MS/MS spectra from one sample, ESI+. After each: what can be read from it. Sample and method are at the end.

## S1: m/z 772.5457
772.549 100 C42H79NO9P+ precursor
184.073 20 C5H15NO4P+
704.568 14
754.541 1 C42H77NO8P+ (H2O lost)
185.077 1
Best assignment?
Probably PC 34:3;O, C42H78NO9P, as [M+H]+. Confidence 0.72. RT = 5.4 min

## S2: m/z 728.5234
608.464 100
184.073 28 C5H15NO4P+
728.526 26 C40H75NO8P+ precursor
590.457 10
What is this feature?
Likely formula C40H74NO8P ([M+H]+, ion C40H75NO8P+). Confidence 0.74. RT = 5.3 min

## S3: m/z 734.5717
732.546 100
572.525 75 C34H70NO5+ (C6H10O5 lost)
734.574 53 C40H80NO10+ precursor
554.514 36 C34H68NO4+ (C6H12O6 lost)
184.073 22
616.176 10
536.501 7 C34H66NO3+ (C6H14O7 lost)
282.279 6 C18H36NO+
715.574 5
185.077 5
Which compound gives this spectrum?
Ion formula C40H80NO10+; adduct and structure open. Confidence 0.91. RT = 5.7 min

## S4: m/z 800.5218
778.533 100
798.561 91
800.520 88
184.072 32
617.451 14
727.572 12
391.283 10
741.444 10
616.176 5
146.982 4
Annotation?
Ion formula probably C44H76NNaO8P+. Much of the strong signal is not assigned to this ion. RT = 5.6 min

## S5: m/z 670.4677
653.441 100 C40H61O7+ (NH3 lost)
621.346 63
670.467 50 C40H64NO7+ precursor
119.086 37 C9H11+
519.367 4
385.295 3
What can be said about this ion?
Likely formula C40H60O7 ([M+NH4]+, ion C40H64NO7+). This scan alone may not settle the call. Confidence 0.74. RT = 5.5 min.
Ranked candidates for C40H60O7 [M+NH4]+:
  CCCCCCCCCCCCCCCCCC(=O)OCC(O)C1OC(c2ccc(C)cc2)OC2COC(c3ccc(C)cc3)OC21 (0.30)
  other (0.70)

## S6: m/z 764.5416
575.503 100 C37H67O4+ (C3H12NO6P lost)
711.524 57
764.543 17 C40H79NO10P+ precursor
740.538 15
701.559 14
528.470 14
652.461 12
747.515 9 C40H76O10P+ (NH3 lost)
740.501 4
313.271 4
Which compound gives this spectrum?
Ion formula probably C40H79NO10P+. Likely class: Glycerophospholipids. This scan alone may not settle the call. Confidence 0.81. RT = 5.5 min

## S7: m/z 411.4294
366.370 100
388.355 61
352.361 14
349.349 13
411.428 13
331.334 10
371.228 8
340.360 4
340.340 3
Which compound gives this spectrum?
Ion formula probably C26H55N2O+. This scan alone may not settle the call. RT = 5.5 min

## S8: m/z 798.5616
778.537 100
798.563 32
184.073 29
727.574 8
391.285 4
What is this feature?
Ion formula probably C44H81NO9P+. RT = 5.5 min

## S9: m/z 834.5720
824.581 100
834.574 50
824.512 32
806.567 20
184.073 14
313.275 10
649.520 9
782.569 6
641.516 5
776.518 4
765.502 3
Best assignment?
Ion formula probably C48H76N5O7+. Another ion of the same compound would help confirm this. Much of the strong signal is not assigned to this ion. RT = 5.3 min

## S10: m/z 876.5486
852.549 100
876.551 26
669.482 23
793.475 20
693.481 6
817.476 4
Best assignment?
Ion formula probably C50H80NNaO8P+. This scan alone may not settle the call. RT = 5.8 min

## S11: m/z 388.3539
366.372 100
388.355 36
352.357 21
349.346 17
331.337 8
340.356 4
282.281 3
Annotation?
Ion formula C24H47NNaO+; adduct and structure open. Another ion of the same compound would help confirm this. Much of the strong signal is not assigned to this ion. RT = 5.5 min

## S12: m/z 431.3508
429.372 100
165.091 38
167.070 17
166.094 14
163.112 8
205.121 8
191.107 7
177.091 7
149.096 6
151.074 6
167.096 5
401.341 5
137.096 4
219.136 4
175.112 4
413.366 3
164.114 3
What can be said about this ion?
Ion formula probably C28H47O3+. This scan alone may not settle the call. RT = 5.5 min

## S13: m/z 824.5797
824.577 100 C46H83NO9P+ precursor
184.072 22 C5H15NO4P+
782.568 22 C44H81NO8P+ (C2H2O lost)
806.568 15 C46H81NO8P+ (H2O lost)
782.506 3
564.344 2 C31H51NO6P+
765.508 2 C43H74O9P+ (C3H9N lost)
641.452 1 C36H66O7P+ (C10H17NO2 lost)
641.513 1
219.174 1 C15H23O+
723.543 1
575.501 1 C37H67O4+
723.496 1 C41H72O8P+ (C5H11NO lost)
761.475 1
724.540 1
260.165 1
346.176 1
Annotation?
Likely formula C46H82NO9P ([M+H]+, ion C46H83NO9P+). Likely class: Glycerophospholipids. Confidence 0.83. RT = 5.3 min

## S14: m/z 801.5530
219.175 100 C15H23O+
801.549 75 C48H73N4O6+ precursor
784.524 39 C48H70N3O6+ (NH3 lost)
728.463 8 C44H62N3O6+ (C4H11N lost)
220.143 7
203.144 7 C14H19O+
220.258 4
220.022 3
798.981 3
Identity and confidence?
Tentatively Irganox 3114, CC(C)(C)c1cc(Cn2c(=O)n(Cc3cc(C(C)(C)C)c(O)c(C(C)(C)C)c3)c(=O)n(Cc3cc(C(C)(C)C)c(O)c(C(C)(C)C)c3)c2=O)cc(C(C)(C)C)c1O (C48H69N3O6, [M+NH4]+). Likely class: Benzene and substituted derivatives. Confidence 0.66. RT = 5.7 min.
Ranked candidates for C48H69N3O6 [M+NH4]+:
  Irganox 3114, CC(C)(C)c1cc(Cn2c(=O)n(Cc3cc(C(C)(C)C)c(O)c(C(C)(C)C)c3)c(=O)n(Cc3cc(C(C)(C)C)c(O)c(C(C)(C)C)c3)c2=O)cc(C(C)(C)C)c1O (0.66)
  other (0.34)

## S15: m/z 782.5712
782.568 100 C44H81NO8P+ precursor
184.073 22 C5H15NO4P+
219.174 14 C15H23O+
761.585 8
703.565 7
761.484 7
632.333 7
564.346 5
724.544 4
761.545 4
688.394 3
346.175 2
217.158 2 C15H21O+
723.547 2
728.516 2
752.519 2 C42H75NO8P+ (C2H6 lost)
260.162 2
702.579 2
What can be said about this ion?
Likely formula C44H80NO8P ([M+H]+, ion C44H81NO8P+). Likely class: Glycerophospholipids. Confidence 0.76. RT = 5.3 min

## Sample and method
Organism: Mus musculus
Sample metadata: time: 10 months; material: plasma; treatment: maternal control diet, no BPA
Project: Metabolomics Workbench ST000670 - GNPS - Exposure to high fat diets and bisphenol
